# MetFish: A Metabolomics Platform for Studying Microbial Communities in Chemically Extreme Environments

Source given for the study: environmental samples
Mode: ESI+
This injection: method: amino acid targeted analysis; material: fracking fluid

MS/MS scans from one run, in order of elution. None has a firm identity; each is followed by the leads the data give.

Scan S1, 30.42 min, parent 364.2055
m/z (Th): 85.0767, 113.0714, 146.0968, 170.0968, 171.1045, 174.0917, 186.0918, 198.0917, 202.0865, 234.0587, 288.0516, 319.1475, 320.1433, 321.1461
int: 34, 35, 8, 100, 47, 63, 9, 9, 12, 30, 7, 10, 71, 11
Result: Ion formula probably C19H30N3O2S+.
Peaks:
- m/z 320.1433 C16H22N3O2S+ (C3H8 lost)
- m/z 234.0587 C12H12NO2S+ (C7H18N2 lost)
- m/z 202.0865 C12H12NO2+ (C7H18N2S lost)
- m/z 198.0917 C13H12NO+ (C6H18N2OS lost)
- m/z 186.0918 C12H12NO+ (C7H18N2OS lost)
- m/z 146.0968 C10H12N+
- m/z 113.0714 C5H9N2O+
- m/z 85.0767 C4H9N2+

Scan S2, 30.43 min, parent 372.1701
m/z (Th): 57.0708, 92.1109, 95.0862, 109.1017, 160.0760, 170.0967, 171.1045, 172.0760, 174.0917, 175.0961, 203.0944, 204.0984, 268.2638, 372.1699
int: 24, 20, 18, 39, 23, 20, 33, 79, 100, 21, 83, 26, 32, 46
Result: Fragments with one fitting formula: 109.1017 C8H13+, 95.0862 C7H11+, 57.0708 C4H9+. No formula scored well. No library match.

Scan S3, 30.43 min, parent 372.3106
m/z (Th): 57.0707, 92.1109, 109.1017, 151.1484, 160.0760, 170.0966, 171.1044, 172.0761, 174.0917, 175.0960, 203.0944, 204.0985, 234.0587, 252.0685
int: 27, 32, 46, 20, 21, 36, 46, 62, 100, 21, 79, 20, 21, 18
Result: Ion formula probably C21H42NO4+.

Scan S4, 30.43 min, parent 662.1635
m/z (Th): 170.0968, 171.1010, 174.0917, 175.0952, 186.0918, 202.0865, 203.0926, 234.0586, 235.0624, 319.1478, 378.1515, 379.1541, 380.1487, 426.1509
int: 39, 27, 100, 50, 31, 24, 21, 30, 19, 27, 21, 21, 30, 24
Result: No formula scored well. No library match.

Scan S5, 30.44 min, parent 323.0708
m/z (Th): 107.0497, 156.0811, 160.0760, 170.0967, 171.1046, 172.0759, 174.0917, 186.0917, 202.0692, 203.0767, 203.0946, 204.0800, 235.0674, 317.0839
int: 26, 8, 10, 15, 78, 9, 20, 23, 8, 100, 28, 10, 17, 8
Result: Fragments with one fitting formula: 156.0811 C11H10N+, 107.0497 C7H7O+. Formula candidates: C14H15N2O5S+ 0.24. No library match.

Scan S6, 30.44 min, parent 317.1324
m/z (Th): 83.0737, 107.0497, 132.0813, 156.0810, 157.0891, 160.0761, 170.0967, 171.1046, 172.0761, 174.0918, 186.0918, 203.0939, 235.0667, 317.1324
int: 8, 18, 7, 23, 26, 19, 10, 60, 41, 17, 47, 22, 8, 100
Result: C17H21N2O2S+; most likely C17H20N2O2S as [M+H]+. No structure assigned. Likely class: Naphthalenes.
Peaks:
- m/z 317.1324 C17H21N2O2S+ (precursor)
- m/z 235.0667 C12H13NO2S+•
- m/z 186.0918 C12H12NO+ (C5H9NOS lost)
- m/z 172.0761 C11H10NO+ (C6H11NOS lost)
- m/z 160.0761 C10H10NO+ (C7H11NOS lost)
- m/z 157.0891 C11H11N+•
- m/z 156.0810 C11H10N+ (C6H11NO2S lost)
- m/z 132.0813 C9H10N+ (C8H11NO2S lost)
- m/z 107.0497 C7H7O+

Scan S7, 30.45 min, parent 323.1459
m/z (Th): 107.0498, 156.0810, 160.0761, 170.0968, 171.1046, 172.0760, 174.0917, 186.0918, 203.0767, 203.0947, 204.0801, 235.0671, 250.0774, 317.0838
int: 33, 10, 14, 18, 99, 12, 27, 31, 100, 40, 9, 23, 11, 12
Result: Fragments with one fitting formula: 107.0498 C7H7O+. No formula scored well. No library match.

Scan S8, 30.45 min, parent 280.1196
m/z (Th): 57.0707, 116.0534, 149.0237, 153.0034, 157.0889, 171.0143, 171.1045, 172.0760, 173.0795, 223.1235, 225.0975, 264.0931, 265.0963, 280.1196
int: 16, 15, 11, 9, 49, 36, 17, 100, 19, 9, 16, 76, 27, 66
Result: C14H19N2O2S+; most likely C14H18N2O2S as [M+H]+. No structure assigned. The selected precursor is its M+1 isotope peak.

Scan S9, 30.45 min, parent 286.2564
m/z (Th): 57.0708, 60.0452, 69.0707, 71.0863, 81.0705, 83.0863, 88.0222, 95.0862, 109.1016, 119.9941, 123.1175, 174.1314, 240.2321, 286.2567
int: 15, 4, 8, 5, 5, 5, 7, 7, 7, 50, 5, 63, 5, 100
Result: Fragments with one fitting formula: 83.0863 C6H11+, 81.0705 C6H9+, 71.0863 C5H11+, 69.0707 C5H9+, 60.0452 C2H6NO+, 57.0708 C4H9+. No formula scored well. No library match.

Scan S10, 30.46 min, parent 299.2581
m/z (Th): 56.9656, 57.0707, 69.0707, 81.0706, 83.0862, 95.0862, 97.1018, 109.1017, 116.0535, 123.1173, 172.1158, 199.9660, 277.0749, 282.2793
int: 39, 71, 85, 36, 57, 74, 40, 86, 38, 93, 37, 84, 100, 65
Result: C18H35O3+; most likely C18H34O3 as [M+H]+. No structure assigned.
Peaks:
- m/z 123.1173 C9H15+ (C9H20O3 lost)
- m/z 109.1017 C8H13+ (C10H22O3 lost)
- m/z 97.1018 C7H13+
- m/z 95.0862 C7H11+
- m/z 83.0862 C6H11+
- m/z 81.0706 C6H9+
- m/z 69.0707 C5H9+
- m/z 57.0707 C4H9+

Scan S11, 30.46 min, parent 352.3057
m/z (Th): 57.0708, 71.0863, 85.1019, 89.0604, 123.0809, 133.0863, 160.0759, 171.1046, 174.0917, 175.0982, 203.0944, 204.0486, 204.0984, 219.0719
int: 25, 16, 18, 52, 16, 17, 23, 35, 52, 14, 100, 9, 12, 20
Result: Fragments with one fitting formula: 123.0809 C8H11O+, 89.0604 C4H9O2+, 85.1019 C6H13+, 71.0863 C5H11+, 57.0708 C4H9+. Often a marker: 89.0604 (polyethylene glycol unit); isomers are possible. No formula scored well. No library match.

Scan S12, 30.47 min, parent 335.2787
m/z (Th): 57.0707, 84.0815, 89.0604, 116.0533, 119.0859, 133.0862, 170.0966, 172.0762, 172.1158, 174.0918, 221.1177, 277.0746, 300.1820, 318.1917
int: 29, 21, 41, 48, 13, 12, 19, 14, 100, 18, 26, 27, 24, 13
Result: Fragments with one fitting formula: 119.0859 C9H11+, 89.0604 C4H9O2+, 84.0815 C5H10N+, 57.0707 C4H9+. Often a marker: 89.0604 (polyethylene glycol unit), 84.0815 (lysine or pipecolate immonium); isomers are possible. No formula scored well. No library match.

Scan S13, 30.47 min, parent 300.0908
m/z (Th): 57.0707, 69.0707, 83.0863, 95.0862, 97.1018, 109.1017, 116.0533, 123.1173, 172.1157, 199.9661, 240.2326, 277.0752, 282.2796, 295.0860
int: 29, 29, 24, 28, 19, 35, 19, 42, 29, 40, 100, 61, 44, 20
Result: Fragments with one fitting formula: 123.1173 C9H15+, 109.1017 C8H13+, 97.1018 C7H13+, 95.0862 C7H11+, 83.0863 C6H11+, 69.0707 C5H9+, 57.0707 C4H9+. No formula scored well. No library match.

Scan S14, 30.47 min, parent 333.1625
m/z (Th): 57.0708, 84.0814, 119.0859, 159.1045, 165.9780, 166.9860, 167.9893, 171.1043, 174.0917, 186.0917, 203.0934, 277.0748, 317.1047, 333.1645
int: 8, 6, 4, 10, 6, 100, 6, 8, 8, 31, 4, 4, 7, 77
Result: Fragments with one fitting formula: 84.0814 C5H10N+, 57.0708 C4H9+. No formula scored well. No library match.

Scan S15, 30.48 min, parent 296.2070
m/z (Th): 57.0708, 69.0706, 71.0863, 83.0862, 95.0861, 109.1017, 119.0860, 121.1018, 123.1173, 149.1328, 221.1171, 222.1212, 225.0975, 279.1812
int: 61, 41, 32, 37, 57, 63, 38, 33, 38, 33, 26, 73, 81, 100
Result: Neutral losses: NH3 to 279.1812. Fragments with one fitting formula: 95.0861 C7H11+, 83.0862 C6H11+, 71.0863 C5H11+, 69.0706 C5H9+, 57.0708 C4H9+. No formula scored well. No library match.

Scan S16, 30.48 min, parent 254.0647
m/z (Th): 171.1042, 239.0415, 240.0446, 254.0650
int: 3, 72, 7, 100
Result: Formula candidates: C15H12NOS+ 0.15. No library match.

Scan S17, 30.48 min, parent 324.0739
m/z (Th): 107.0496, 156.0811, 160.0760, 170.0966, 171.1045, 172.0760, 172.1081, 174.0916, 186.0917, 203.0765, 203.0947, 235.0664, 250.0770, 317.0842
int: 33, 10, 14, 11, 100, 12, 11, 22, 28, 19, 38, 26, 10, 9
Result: Fragments with one fitting formula: 156.0811 C11H10N+, 107.0496 C7H7O+. Formula candidates: C15H18NO3S2+ 0.08. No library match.

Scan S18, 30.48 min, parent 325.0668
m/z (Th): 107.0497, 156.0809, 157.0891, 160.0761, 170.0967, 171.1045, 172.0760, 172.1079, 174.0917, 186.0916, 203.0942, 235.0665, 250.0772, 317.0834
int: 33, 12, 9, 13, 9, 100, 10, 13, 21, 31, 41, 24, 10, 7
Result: Fragments with one fitting formula: 107.0497 C7H7O+. No formula scored well. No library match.

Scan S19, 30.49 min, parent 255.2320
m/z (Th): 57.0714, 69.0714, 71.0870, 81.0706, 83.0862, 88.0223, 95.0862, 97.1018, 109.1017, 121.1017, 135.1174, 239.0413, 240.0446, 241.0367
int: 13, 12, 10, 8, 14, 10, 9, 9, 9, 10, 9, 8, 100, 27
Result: Ion formula C16H31O2+; adduct and structure open.

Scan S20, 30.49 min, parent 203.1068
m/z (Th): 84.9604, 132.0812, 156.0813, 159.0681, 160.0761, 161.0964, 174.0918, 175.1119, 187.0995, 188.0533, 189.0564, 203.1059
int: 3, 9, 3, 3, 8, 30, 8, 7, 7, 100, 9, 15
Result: Ion formula probably C13H15O2+. This ion alone may not settle the call.

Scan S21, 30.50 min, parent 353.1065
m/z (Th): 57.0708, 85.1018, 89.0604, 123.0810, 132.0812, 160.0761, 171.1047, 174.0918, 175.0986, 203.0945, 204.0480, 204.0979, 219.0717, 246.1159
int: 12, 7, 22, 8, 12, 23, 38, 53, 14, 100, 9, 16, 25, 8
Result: Fragments with one fitting formula: 132.0812 C9H10N+, 123.0810 C8H11O+, 89.0604 C4H9O2+, 85.1018 C6H13+, 57.0708 C4H9+. Often a marker: 89.0604 (polyethylene glycol unit); isomers are possible. No formula scored well. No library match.

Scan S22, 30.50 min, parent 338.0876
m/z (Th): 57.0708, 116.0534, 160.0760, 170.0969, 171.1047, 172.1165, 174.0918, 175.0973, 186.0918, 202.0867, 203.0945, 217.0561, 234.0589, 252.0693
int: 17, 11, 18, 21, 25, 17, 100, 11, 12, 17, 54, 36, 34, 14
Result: Fragments with one fitting formula: 57.0708 C4H9+. Formula candidates: C16H20NO3S2+ 0.14. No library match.

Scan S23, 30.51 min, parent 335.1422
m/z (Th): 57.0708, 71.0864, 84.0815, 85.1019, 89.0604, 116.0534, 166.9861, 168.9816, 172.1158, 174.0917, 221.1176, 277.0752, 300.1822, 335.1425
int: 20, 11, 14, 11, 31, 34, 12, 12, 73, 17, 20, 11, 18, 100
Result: Fragments with one fitting formula: 89.0604 C4H9O2+, 85.1019 C6H13+, 84.0815 C5H10N+, 71.0864 C5H11+, 57.0708 C4H9+. Often a marker: 89.0604 (polyethylene glycol unit), 84.0815 (lysine or pipecolate immonium); isomers are possible. No formula scored well. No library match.

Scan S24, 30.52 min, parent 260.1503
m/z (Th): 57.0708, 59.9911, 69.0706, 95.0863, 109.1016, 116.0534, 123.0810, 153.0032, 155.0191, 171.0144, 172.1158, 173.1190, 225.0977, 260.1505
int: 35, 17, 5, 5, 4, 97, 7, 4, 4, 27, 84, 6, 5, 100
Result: Neutral losses: C8H13NO5 to 57.0708. Fragments with one fitting formula: 123.0810 C8H11O+, 57.0708 C4H9+. Formula candidates: C13H26NS2+ 0.26. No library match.

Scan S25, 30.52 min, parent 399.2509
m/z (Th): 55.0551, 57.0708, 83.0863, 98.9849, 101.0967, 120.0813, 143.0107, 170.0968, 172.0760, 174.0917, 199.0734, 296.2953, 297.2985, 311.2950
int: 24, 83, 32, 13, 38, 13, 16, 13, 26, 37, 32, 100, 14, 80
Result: Fragments with one fitting formula: 120.0813 C8H10N+, 101.0967 C6H13O+, 83.0863 C6H11+, 57.0708 C4H9+, 55.0551 C4H7+. No formula scored well. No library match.

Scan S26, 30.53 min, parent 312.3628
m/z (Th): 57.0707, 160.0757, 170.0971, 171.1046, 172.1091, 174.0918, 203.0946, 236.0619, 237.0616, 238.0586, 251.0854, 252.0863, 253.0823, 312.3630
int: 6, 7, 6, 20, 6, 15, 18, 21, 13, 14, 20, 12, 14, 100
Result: Ion formula probably C21H46N+. This spectrum alone may not be enough to confirm it. Some main peaks are unassigned, so the spectrum may be mixed.

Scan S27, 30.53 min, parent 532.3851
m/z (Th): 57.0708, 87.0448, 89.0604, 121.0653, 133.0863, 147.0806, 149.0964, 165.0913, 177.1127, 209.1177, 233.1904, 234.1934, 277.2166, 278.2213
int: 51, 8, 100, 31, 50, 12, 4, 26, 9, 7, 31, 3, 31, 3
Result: Tentatively CC(C)(C)CC(C)(C)c1ccc(OCCOCCOCCOCCOCCOCCOCCO)cc1 or a related isomer (C28H50O8, [M+NH4]+). Likely class: Benzene and substituted derivatives.
Possible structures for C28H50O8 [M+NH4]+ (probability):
- 0.46 CC(C)(C)CC(C)(C)c1ccc(OCCOCCOCCOCCOCCOCCOCCO)cc1
- 0.54 other
Peaks:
- m/z 277.2166 C18H29O2+
- m/z 233.1904 C16H25O+
- m/z 209.1177 C12H17O3+
- m/z 165.0913 C10H13O2+
- m/z 147.0806 C10H11O+
- m/z 121.0653 C8H9O+
- m/z 87.0448 C4H7O2+
- m/z 57.0708 C4H9+

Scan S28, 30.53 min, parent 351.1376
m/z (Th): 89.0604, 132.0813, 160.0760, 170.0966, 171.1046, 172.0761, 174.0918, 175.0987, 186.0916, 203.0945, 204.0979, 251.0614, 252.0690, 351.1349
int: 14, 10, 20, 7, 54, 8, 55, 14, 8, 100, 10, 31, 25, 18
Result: Fragments with one fitting formula: 132.0813 C9H10N+, 89.0604 C4H9O2+. No formula scored well. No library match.

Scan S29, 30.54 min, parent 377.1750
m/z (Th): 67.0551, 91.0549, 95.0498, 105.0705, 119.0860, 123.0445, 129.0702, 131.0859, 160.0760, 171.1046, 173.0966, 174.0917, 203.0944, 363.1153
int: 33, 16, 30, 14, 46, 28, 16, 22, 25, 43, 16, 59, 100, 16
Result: Fragments with one fitting formula: 131.0859 C10H11+, 129.0702 C10H9+, 123.0445 C7H7O2+, 119.0860 C9H11+, 105.0705 C8H9+, 95.0498 C6H7O+, 91.0549 C7H7+, 67.0551 C5H7+. Often a marker: 91.0549 (benzyl or tropylium); isomers are possible. Formula candidates: C16H29N2O6S+ 0.31. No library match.
